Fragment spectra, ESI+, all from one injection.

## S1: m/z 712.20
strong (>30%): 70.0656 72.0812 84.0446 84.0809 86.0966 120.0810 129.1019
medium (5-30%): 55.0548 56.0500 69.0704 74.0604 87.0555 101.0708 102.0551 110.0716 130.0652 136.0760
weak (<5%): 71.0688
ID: Fragments with one fitting formula: 136.0760 C8H10NO+, 130.0652 C9H8N+, 120.0810 C8H10N+, 110.0716 C5H8N3+, 102.0551 C4H8NO2+, 101.0708 C4H9N2O+, 87.0555 C3H7N2O+, 86.0966 C5H12N+, 84.0809 C5H10N+, 84.0446 C4H6NO+, 74.0604 C3H8NO+, 72.0812 C4H10N+, 70.0656 C4H8N+, 69.0704 C5H9+, 56.0500 C3H6N+, 55.0548 C4H7+. Possible markers: 136.0760 (tyrosine immonium), 120.0810 (phenylalanine immonium), 110.0716 (histidine immonium). Formula: undetermined. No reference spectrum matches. It comes off at 5.1 min.

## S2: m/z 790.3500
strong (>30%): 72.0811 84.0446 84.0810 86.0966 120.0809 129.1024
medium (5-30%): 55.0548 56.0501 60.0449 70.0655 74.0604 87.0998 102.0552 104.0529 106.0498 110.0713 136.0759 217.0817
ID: Fragments with one fitting formula: 136.0759 C8H10NO+, 129.1024 C6H13N2O+, 120.0809 C8H10N+, 110.0713 C5H8N3+, 106.0498 C3H8NO3+, 102.0552 C4H8NO2+, 86.0966 C5H12N+, 84.0810 C5H10N+, 84.0446 C4H6NO+, 74.0604 C3H8NO+, 72.0811 C4H10N+, 70.0655 C4H8N+, 60.0449 C2H6NO+, 56.0501 C3H6N+, 55.0548 C4H7+. Possible markers: 120.0809 (phenylalanine immonium), 86.0966 (leucine or isoleucine immonium), 84.0810 (lysine or pipecolate immonium). Formula: undetermined. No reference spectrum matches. It comes off at 5.2 min.

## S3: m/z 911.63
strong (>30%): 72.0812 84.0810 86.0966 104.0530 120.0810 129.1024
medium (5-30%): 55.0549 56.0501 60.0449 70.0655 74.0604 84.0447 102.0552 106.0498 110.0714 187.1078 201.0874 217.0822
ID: Fragments with one fitting formula: 129.1024 C6H13N2O+, 120.0810 C8H10N+, 110.0714 C5H8N3+, 106.0498 C3H8NO3+, 102.0552 C4H8NO2+, 86.0966 C5H12N+, 84.0810 C5H10N+, 84.0447 C4H6NO+, 74.0604 C3H8NO+, 72.0812 C4H10N+, 70.0655 C4H8N+, 60.0449 C2H6NO+, 56.0501 C3H6N+, 55.0549 C4H7+. Possible markers: 120.0810 (phenylalanine immonium), 110.0714 (histidine immonium), 86.0966 (leucine or isoleucine immonium). Formula: undetermined. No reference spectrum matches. It comes off at 5.4 min.

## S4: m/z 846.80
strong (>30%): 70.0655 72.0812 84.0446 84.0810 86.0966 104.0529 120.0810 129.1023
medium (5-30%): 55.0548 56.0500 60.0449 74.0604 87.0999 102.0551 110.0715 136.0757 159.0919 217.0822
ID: Fragments with one fitting formula: 159.0919 C10H11N2+, 136.0757 C8H10NO+, 129.1023 C6H13N2O+, 120.0810 C8H10N+, 110.0715 C5H8N3+, 102.0551 C4H8NO2+, 86.0966 C5H12N+, 84.0810 C5H10N+, 84.0446 C4H6NO+, 74.0604 C3H8NO+, 72.0812 C4H10N+, 70.0655 C4H8N+, 60.0449 C2H6NO+, 56.0500 C3H6N+, 55.0548 C4H7+. Possible markers: 120.0810 (phenylalanine immonium), 110.0715 (histidine immonium), 86.0966 (leucine or isoleucine immonium). Formula: undetermined. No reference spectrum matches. It comes off at 5.5 min.

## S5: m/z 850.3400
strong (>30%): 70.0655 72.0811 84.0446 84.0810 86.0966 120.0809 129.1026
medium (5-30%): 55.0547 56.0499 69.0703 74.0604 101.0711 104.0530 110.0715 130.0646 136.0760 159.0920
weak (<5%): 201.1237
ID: Fragments with one fitting formula: 159.0920 C10H11N2+, 136.0760 C8H10NO+, 129.1026 C6H13N2O+, 120.0809 C8H10N+, 110.0715 C5H8N3+, 101.0711 C4H9N2O+, 86.0966 C5H12N+, 84.0810 C5H10N+, 84.0446 C4H6NO+, 74.0604 C3H8NO+, 72.0811 C4H10N+, 70.0655 C4H8N+, 69.0703 C5H9+, 56.0499 C3H6N+, 55.0547 C4H7+. Possible markers: 136.0760 (tyrosine immonium), 120.0809 (phenylalanine immonium), 110.0715 (histidine immonium). Formula: undetermined. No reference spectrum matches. It comes off at 5.5 min.

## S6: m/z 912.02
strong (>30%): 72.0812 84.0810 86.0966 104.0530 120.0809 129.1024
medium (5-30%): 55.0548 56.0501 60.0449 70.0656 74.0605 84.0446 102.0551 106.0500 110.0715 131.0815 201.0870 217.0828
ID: Fragments with one fitting formula: 131.0815 C5H11N2O2+, 129.1024 C6H13N2O+, 120.0809 C8H10N+, 110.0715 C5H8N3+, 106.0500 C3H8NO3+, 102.0551 C4H8NO2+, 86.0966 C5H12N+, 84.0810 C5H10N+, 84.0446 C4H6NO+, 74.0605 C3H8NO+, 72.0812 C4H10N+, 70.0656 C4H8N+, 60.0449 C2H6NO+, 56.0501 C3H6N+, 55.0548 C4H7+. Possible markers: 120.0809 (phenylalanine immonium), 110.0715 (histidine immonium), 86.0966 (leucine or isoleucine immonium). Formula: undetermined. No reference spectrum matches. It comes off at 5.5 min.

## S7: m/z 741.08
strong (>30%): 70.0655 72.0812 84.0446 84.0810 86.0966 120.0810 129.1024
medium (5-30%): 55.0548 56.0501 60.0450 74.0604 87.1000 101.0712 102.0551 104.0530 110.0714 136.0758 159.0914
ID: Fragments with one fitting formula: 159.0914 C10H11N2+, 136.0758 C8H10NO+, 129.1024 C6H13N2O+, 120.0810 C8H10N+, 110.0714 C5H8N3+, 102.0551 C4H8NO2+, 101.0712 C4H9N2O+, 86.0966 C5H12N+, 84.0810 C5H10N+, 84.0446 C4H6NO+, 74.0604 C3H8NO+, 72.0812 C4H10N+, 70.0655 C4H8N+, 60.0450 C2H6NO+, 56.0501 C3H6N+, 55.0548 C4H7+. Possible markers: 120.0810 (phenylalanine immonium), 110.0714 (histidine immonium), 84.0810 (lysine or pipecolate immonium). Formula: undetermined. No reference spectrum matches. It comes off at 5.6 min.

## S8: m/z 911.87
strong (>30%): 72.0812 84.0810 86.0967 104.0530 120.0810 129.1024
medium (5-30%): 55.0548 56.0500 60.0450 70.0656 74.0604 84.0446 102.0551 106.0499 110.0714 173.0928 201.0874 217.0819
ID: Fragments with one fitting formula: 173.0928 C7H13N2O3+, 129.1024 C6H13N2O+, 120.0810 C8H10N+, 110.0714 C5H8N3+, 106.0499 C3H8NO3+, 102.0551 C4H8NO2+, 86.0967 C5H12N+, 84.0810 C5H10N+, 84.0446 C4H6NO+, 74.0604 C3H8NO+, 72.0812 C4H10N+, 70.0656 C4H8N+, 60.0450 C2H6NO+, 56.0500 C3H6N+, 55.0548 C4H7+. Possible markers: 120.0810 (phenylalanine immonium), 86.0967 (leucine or isoleucine immonium), 84.0810 (lysine or pipecolate immonium). Formula: undetermined. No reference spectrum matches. It comes off at 5.7 min.

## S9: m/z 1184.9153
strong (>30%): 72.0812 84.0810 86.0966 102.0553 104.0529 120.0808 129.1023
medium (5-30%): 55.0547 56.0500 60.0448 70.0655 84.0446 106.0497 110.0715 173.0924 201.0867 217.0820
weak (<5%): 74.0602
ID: Fragments with one fitting formula: 173.0924 C7H13N2O3+, 129.1023 C6H13N2O+, 120.0808 C8H10N+, 110.0715 C5H8N3+, 106.0497 C3H8NO3+, 102.0553 C4H8NO2+, 86.0966 C5H12N+, 84.0810 C5H10N+, 84.0446 C4H6NO+, 72.0812 C4H10N+, 70.0655 C4H8N+, 60.0448 C2H6NO+, 56.0500 C3H6N+, 55.0547 C4H7+. Possible markers: 120.0808 (phenylalanine immonium), 110.0715 (histidine immonium), 86.0966 (leucine or isoleucine immonium). Formula: undetermined. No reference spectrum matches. It comes off at 5.7 min.

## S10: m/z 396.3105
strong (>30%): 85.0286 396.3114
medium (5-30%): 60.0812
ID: Fragments with one fitting formula: 85.0286 C4H5O2+, 60.0812 C3H10N+. Possible markers: 85.0286 (the acylcarnitine marker). Formula: undetermined. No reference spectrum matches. It comes off at 5.7 min.

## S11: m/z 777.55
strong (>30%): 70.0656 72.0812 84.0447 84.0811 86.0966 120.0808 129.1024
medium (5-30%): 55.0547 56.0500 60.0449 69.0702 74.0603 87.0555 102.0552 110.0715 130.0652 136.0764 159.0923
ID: Fragments with one fitting formula: 159.0923 C10H11N2+, 136.0764 C8H10NO+, 130.0652 C9H8N+, 129.1024 C6H13N2O+, 120.0808 C8H10N+, 110.0715 C5H8N3+, 102.0552 C4H8NO2+, 87.0555 C3H7N2O+, 86.0966 C5H12N+, 84.0811 C5H10N+, 84.0447 C4H6NO+, 74.0603 C3H8NO+, 72.0812 C4H10N+, 70.0656 C4H8N+, 69.0702 C5H9+, 60.0449 C2H6NO+, 56.0500 C3H6N+, 55.0547 C4H7+. Possible markers: 159.0923 (tryptophan immonium), 136.0764 (tyrosine immonium), 120.0808 (phenylalanine immonium). Formula: undetermined. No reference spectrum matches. It comes off at 5.7 min.

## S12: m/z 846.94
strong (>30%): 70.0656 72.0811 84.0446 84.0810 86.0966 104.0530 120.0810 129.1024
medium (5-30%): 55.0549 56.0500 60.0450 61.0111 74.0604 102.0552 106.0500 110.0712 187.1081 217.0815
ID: Fragments with one fitting formula: 129.1024 C6H13N2O+, 120.0810 C8H10N+, 110.0712 C5H8N3+, 106.0500 C3H8NO3+, 102.0552 C4H8NO2+, 86.0966 C5H12N+, 84.0810 C5H10N+, 84.0446 C4H6NO+, 74.0604 C3H8NO+, 72.0811 C4H10N+, 70.0656 C4H8N+, 60.0450 C2H6NO+, 56.0500 C3H6N+, 55.0549 C4H7+. Possible markers: 120.0810 (phenylalanine immonium), 110.0712 (histidine immonium), 86.0966 (leucine or isoleucine immonium). Formula: undetermined. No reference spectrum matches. It comes off at 5.8 min.

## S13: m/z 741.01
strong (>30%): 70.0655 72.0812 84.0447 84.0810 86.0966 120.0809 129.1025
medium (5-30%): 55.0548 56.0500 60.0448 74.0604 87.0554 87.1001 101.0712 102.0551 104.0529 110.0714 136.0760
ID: Fragments with one fitting formula: 136.0760 C8H10NO+, 129.1025 C6H13N2O+, 120.0809 C8H10N+, 110.0714 C5H8N3+, 102.0551 C4H8NO2+, 101.0712 C4H9N2O+, 87.0554 C3H7N2O+, 86.0966 C5H12N+, 84.0810 C5H10N+, 84.0447 C4H6NO+, 74.0604 C3H8NO+, 72.0812 C4H10N+, 70.0655 C4H8N+, 60.0448 C2H6NO+, 56.0500 C3H6N+, 55.0548 C4H7+. Possible markers: 120.0809 (phenylalanine immonium), 110.0714 (histidine immonium), 86.0966 (leucine or isoleucine immonium). Formula: undetermined. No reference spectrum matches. It comes off at 5.8 min.

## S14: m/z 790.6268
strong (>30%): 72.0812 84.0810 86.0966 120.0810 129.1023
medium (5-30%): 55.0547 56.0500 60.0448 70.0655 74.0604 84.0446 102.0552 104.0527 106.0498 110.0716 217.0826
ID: Fragments with one fitting formula: 129.1023 C6H13N2O+, 120.0810 C8H10N+, 110.0716 C5H8N3+, 106.0498 C3H8NO3+, 102.0552 C4H8NO2+, 86.0966 C5H12N+, 84.0810 C5H10N+, 84.0446 C4H6NO+, 74.0604 C3H8NO+, 72.0812 C4H10N+, 70.0655 C4H8N+, 60.0448 C2H6NO+, 56.0500 C3H6N+, 55.0547 C4H7+. Possible markers: 120.0810 (phenylalanine immonium), 86.0966 (leucine or isoleucine immonium), 84.0810 (lysine or pipecolate immonium). Formula: undetermined. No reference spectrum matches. It comes off at 5.9 min.

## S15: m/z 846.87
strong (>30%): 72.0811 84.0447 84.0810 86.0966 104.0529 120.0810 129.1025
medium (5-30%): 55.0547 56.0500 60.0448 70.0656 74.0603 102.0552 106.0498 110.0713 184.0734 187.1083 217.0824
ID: Fragments with one fitting formula: 129.1025 C6H13N2O+, 120.0810 C8H10N+, 110.0713 C5H8N3+, 106.0498 C3H8NO3+, 102.0552 C4H8NO2+, 86.0966 C5H12N+, 84.0810 C5H10N+, 84.0447 C4H6NO+, 74.0603 C3H8NO+, 72.0811 C4H10N+, 70.0656 C4H8N+, 60.0448 C2H6NO+, 56.0500 C3H6N+, 55.0547 C4H7+. Possible markers: 120.0810 (phenylalanine immonium), 110.0713 (histidine immonium), 84.0810 (lysine or pipecolate immonium). Formula: undetermined. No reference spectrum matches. It comes off at 6.2 min.

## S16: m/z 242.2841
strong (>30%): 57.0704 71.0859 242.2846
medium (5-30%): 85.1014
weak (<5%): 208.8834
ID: Fragments with one fitting formula: 85.1014 C6H13+, 71.0859 C5H11+, 57.0704 C4H9+. Formula: undetermined. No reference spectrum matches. It comes off at 6.3 min.

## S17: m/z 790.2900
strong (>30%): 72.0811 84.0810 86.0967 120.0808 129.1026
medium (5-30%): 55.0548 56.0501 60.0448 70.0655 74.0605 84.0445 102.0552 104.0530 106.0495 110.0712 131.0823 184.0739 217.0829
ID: Fragments with one fitting formula: 129.1026 C6H13N2O+, 120.0808 C8H10N+, 110.0712 C5H8N3+, 106.0495 C3H8NO3+, 102.0552 C4H8NO2+, 86.0967 C5H12N+, 84.0810 C5H10N+, 84.0445 C4H6NO+, 74.0605 C3H8NO+, 72.0811 C4H10N+, 70.0655 C4H8N+, 60.0448 C2H6NO+, 56.0501 C3H6N+, 55.0548 C4H7+. Possible markers: 120.0808 (phenylalanine immonium), 84.0810 (lysine or pipecolate immonium), 84.0445 (glutamate or glutamine fragment). Formula: undetermined. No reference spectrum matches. It comes off at 6.3 min.

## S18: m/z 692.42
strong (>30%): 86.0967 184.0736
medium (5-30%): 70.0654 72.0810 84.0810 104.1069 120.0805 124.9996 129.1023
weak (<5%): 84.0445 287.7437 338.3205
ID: Fragments with one fitting formula: 129.1023 C6H13N2O+, 120.0805 C8H10N+, 104.1069 C5H14NO+, 86.0967 C5H12N+, 84.0810 C5H10N+, 72.0810 C4H10N+, 70.0654 C4H8N+. Possible markers: 70.0654 (proline immonium). Formula: undetermined. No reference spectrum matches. It comes off at 6.4 min.

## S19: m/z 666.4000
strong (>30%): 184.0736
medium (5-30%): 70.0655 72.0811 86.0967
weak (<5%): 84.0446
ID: Fragments with one fitting formula: 86.0967 C5H12N+, 72.0811 C4H10N+, 70.0655 C4H8N+. Formula: undetermined. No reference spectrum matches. It comes off at 6.4 min.

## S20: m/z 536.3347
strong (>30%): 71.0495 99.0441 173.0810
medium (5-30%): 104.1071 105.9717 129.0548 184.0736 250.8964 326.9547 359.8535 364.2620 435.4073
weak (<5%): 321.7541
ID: Fragments with one fitting formula: 173.0810 C8H13O4+, 129.0548 C6H9O3+, 104.1071 C5H14NO+, 99.0441 C5H7O2+, 71.0495 C4H7O+. Possible markers: 104.1071 (choline). Formula: undetermined. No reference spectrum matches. It comes off at 6.7 min.

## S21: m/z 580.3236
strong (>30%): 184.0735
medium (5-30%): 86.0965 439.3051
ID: Fragments with one fitting formula: 86.0965 C5H12N+. Formula: undetermined. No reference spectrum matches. It comes off at 6.8 min.

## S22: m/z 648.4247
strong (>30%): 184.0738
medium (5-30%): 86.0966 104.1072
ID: Fragments with one fitting formula: 104.1072 C5H14NO+, 86.0966 C5H12N+. Formula: undetermined. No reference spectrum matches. It comes off at 6.8 min.

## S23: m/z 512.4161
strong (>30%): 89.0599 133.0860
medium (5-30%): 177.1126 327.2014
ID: Fragments with one fitting formula: 133.0860 C6H13O3+, 89.0599 C4H9O2+. Possible markers: 133.0860 (polyethylene glycol unit), 89.0599 (polyethylene glycol unit). Formula: undetermined. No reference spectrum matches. It comes off at 6.9 min.

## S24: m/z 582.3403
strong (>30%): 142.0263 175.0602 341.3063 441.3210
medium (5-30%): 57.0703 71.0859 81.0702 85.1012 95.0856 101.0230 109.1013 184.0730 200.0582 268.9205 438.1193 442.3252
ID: Fragments with one fitting formula: 109.1013 C8H13+, 101.0230 C4H5O3+, 95.0856 C7H11+, 85.1012 C6H13+, 81.0702 C6H9+, 71.0859 C5H11+, 57.0703 C4H9+. Formula: undetermined. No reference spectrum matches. It comes off at 6.9 min.

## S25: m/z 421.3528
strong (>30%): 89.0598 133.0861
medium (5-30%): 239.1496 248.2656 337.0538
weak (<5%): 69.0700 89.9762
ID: Fragments with one fitting formula: 133.0861 C6H13O3+, 89.0598 C4H9O2+. Possible markers: 133.0861 (polyethylene glycol unit), 89.0598 (polyethylene glycol unit). Formula: undetermined. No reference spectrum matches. It comes off at 7.4 min.

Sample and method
Organism: Mus musculus
Instrument: Q Exactive
This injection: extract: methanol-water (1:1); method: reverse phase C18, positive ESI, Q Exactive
Dataset: ABX 3D Mouse Plates 1-16
Keywords: 3DMouse
Accession: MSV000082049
